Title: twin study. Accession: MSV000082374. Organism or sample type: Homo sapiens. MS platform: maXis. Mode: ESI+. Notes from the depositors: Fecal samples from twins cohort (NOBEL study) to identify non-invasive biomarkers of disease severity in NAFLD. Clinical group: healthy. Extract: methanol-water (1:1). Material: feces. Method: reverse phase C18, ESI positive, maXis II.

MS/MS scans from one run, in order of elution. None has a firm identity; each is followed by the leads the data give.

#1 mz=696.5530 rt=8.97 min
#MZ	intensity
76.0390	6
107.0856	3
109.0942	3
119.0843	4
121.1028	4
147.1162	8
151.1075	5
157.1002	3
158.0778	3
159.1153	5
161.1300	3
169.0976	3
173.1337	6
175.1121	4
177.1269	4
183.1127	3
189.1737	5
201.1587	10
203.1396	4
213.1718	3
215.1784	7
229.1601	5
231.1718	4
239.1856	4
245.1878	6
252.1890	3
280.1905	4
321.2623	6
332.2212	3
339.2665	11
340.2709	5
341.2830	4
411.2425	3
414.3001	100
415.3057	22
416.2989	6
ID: Small ions: 147.1162 C11H15+, 76.0390 C2H6NO2+. No confident formula. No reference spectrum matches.

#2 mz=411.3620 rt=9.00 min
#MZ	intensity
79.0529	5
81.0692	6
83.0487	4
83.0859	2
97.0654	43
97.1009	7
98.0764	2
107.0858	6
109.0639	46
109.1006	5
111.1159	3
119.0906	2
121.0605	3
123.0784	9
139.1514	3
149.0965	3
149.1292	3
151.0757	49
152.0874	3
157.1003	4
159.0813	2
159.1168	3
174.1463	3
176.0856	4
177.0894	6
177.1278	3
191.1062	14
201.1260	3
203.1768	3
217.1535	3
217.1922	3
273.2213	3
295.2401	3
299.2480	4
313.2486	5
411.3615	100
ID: C29H47O+; most likely C29H46O as [M+H]+. No structure assigned. This scan alone may not settle the call.
Structure candidates for C29H46O [M+H]+, most likely first: Stigmasta-4,22-dien-3-one, CCC(C=CC(C)C1CCC2C3CCC4=CC(=O)CCC4(C)C3CCC12C)C(C)C, p=0.10 | C=C(CCC(C)C1CCC2C3CCC4=CC(=O)CCC4(C)C3CCC12C)C(C)(C)C, p=0.05 | C=C(CCC(C)C1CCC2C3CCC4=CC(=O)CCC4(C)C3CCC12C)C(C)CC, p=0.04 | CC=C(CCC(C)C1CCC2C3CCC4=CC(=O)CCC4(C)C3CCC12C)C(C)C, p=0.04 | CCC(=CCC(C)C)C(C)C1CCC2C3CCC4=CC(=O)CCC4(C)C3CCC12C, p=0.03 | none of these, p=0.74
Annotated peaks: 81.0692 = C6H9+ | 83.0487 = C5H7O+ | 83.0859 = C6H11+ | 97.0654 = C6H9O+ | 97.1009 = C7H13+ | 107.0858 = C8H11+ | 109.0639 = C7H9O+ | 109.1006 = C8H13+ | 111.1159 = C8H15+ | 149.0965 = C10H13O+ | 157.1003 = C12H13+ | 159.0813 = C11H11O+ | 159.1168 = C12H15+ | 177.1278 = C12H17O+ | 273.2213 = C19H29O+ | 411.3615 = C29H47O+ (precursor)

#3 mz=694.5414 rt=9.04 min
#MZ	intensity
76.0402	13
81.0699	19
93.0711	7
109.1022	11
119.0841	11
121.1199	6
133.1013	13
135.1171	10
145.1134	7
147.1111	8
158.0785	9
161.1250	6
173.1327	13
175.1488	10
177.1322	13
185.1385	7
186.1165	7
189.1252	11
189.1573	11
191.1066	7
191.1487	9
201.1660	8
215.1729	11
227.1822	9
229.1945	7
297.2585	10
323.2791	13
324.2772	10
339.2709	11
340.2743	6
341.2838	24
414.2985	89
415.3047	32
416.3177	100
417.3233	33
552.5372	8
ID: Ion formula probably C44H72NO5+.
Annotated peaks: 81.0699 = C6H9+ | 133.1013 = C10H13+ | 135.1171 = C10H15+ | 173.1327 = C13H17+ | 175.1488 = C13H19+ | 191.1066 = C12H15O2+ | 229.1945 = C17H25+ | 297.2585 = C22H33+ | 341.2838 = C24H37O+ | 414.2985 = C26H40NO3+ | 416.3177 = C26H42NO3+

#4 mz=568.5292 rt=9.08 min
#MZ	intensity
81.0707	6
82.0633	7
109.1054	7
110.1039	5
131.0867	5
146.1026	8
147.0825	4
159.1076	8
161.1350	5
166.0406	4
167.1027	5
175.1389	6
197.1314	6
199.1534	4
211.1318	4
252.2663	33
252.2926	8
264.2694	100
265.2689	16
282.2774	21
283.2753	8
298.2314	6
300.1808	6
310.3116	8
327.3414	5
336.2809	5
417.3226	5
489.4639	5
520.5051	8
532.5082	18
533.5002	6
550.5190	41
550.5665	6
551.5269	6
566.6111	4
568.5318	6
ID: Likely the lipid Cer 35:1;O3 (C35H69NO4, [M+H]+).
Annotated peaks: 81.0707 = C6H9+ | 264.2694 = C18H34N+ | 310.3116 = C20H40NO+ | 532.5082 = C35H66NO2+ (2 H2O lost) | 550.5190 = C35H68NO3+ (H2O lost) | 568.5318 = C35H70NO4+ (precursor)

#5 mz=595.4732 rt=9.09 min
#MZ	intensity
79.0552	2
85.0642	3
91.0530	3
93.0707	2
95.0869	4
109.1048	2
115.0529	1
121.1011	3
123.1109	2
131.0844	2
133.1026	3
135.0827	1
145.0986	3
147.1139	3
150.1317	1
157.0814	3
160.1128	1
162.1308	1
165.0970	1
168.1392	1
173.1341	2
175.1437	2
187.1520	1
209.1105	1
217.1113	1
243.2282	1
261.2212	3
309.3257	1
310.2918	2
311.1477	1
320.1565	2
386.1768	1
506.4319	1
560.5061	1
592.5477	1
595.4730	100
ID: Ion formula probably C39H63O4+.

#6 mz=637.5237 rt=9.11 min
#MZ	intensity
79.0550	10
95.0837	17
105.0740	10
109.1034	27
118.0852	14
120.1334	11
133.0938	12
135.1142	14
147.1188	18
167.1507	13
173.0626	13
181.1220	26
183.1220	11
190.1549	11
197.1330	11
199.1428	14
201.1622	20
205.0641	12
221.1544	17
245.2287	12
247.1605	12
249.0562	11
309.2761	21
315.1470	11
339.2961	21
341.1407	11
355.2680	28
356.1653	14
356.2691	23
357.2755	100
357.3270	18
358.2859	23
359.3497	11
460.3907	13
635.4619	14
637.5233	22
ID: Small ions: 79.0550 C6H7+. No confident formula. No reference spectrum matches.

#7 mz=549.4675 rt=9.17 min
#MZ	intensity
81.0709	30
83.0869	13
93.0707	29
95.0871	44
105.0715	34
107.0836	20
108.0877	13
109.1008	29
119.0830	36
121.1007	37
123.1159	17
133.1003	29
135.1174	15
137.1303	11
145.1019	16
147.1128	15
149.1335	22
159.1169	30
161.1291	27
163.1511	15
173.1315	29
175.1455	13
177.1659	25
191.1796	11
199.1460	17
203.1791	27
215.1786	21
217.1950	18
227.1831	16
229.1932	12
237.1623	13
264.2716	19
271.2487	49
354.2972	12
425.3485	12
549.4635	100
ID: Small ions: 159.1169 C12H15+, 147.1128 C6H15N2O2+, 145.1019 C11H13+, 135.1174 C10H15+, 121.1007 C9H13+, 109.1008 C8H13+. No confident formula. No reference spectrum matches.

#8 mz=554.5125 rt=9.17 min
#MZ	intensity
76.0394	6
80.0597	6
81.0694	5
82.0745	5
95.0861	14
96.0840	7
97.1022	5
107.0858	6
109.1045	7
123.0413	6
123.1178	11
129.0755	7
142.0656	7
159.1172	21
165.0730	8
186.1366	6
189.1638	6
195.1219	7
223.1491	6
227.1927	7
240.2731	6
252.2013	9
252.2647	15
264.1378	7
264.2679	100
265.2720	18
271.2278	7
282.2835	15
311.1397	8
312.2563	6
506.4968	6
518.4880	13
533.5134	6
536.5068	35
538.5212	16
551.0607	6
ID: Tentatively the lipid Cer 34:1;O3 (C34H67NO4, [M+H]+).
Annotated peaks: 76.0394 = C2H6NO2+ | 81.0694 = C6H9+ | 95.0861 = C7H11+ | 107.0858 = C8H11+ | 123.1178 = C9H15+ | 159.1172 = C12H15+ | 189.1638 = C14H21+ | 264.2679 = C18H34N+ | 271.2278 = C16H31O3+

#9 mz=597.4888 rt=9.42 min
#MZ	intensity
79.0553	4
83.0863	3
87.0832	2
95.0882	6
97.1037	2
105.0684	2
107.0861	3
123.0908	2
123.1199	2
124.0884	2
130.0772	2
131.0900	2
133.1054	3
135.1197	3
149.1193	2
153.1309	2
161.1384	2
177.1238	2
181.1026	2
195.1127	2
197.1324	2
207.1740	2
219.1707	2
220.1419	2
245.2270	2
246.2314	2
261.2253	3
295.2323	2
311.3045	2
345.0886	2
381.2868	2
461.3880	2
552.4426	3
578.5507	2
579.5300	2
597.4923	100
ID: Small ions: 107.0861 C8H11+, 83.0863 C6H11+. No confident formula. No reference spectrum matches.

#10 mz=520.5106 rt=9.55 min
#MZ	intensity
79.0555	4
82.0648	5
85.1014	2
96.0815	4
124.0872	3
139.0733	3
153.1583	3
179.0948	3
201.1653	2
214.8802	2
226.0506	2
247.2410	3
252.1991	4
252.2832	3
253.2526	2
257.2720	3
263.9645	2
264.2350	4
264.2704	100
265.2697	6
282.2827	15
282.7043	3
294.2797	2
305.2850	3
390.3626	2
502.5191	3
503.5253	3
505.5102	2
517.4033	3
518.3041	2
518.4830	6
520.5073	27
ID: Ion formula probably C34H66NO2+.

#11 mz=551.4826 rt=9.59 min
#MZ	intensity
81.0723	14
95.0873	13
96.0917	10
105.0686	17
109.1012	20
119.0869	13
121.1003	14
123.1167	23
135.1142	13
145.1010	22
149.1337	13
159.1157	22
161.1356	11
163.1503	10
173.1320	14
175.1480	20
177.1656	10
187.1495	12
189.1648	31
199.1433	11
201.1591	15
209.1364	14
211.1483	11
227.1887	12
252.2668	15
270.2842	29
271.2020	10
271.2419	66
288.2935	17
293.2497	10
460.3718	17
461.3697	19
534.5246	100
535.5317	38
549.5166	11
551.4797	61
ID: Ion formula probably C38H63O2+.

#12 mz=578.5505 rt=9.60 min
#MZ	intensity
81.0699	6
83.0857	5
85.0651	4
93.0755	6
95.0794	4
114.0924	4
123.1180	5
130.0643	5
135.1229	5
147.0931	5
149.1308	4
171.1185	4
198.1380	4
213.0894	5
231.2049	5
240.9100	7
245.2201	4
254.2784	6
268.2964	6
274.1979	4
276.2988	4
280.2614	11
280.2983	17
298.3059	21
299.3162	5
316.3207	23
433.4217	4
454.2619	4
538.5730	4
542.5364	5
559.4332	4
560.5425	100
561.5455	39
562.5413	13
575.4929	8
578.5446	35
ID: Likely the lipid Cer 37:2;O2 (C37H71NO3, [M+H]+).
Annotated peaks: 81.0699 = C6H9+ | 83.0857 = C6H11+ | 130.0643 = C9H8N+ | 316.3207 = C19H42NO2+ | 560.5425 = C37H70NO2+ (H2O lost) | 578.5446 = C37H72NO3+ (precursor)

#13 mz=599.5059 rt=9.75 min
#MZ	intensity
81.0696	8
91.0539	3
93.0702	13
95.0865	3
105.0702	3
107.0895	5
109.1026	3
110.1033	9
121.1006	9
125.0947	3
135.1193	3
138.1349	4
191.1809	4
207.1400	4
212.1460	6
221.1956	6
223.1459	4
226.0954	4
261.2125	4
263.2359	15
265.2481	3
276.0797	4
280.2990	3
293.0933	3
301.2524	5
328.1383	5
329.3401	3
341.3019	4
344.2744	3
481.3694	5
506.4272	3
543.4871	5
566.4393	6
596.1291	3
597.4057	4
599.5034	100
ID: Small ions: 121.1006 C9H13+, 105.0702 C8H9+, 93.0702 C7H9+, 91.0539 C7H7+, 81.0696 C6H9+. Possible markers: 91.0539 (benzyl or tropylium). No confident formula. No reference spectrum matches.

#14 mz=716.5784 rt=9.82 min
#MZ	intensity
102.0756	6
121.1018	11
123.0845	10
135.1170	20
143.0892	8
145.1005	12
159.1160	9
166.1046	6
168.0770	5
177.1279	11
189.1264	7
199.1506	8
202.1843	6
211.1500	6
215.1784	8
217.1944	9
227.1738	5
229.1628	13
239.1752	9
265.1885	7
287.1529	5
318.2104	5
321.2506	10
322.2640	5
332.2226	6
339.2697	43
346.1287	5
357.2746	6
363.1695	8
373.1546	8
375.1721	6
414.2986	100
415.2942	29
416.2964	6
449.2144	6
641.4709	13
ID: Small ions: 145.1005 C11H13+, 135.1170 C10H15+, 121.1018 C9H13+. No confident formula. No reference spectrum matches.
